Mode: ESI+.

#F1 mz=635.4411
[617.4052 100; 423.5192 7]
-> Candidate ion formulas, none certain: C39H59N2O5+ 0.44. It comes off at 80.4 min. Collision energy 35.

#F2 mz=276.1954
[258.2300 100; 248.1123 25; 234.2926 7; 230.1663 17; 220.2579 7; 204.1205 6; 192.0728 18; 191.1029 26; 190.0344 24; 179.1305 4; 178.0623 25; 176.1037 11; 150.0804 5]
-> Ion formula C17H26NO2+; adduct and structure open. A better scan would help confirm this. Some main peaks are unassigned, so the spectrum may be mixed. It comes off at 80.5 min. Collision energy 35.

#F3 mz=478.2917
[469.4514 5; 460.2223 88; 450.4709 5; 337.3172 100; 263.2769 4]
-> Ion formula probably C23H45NO7P+. A better scan would help confirm this. It comes off at 80.3 min. Collision energy 35.

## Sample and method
Listed for the study as a whole: Petroselinum crispum, blank sample
MS platform: LTQ-FT (Thermo Fisher Scientific)
Sample metadata: cultivar: Paramount; tissue: root; treatment: cultivation shelf grown
Title: LC-MS analysis of parsley
Repository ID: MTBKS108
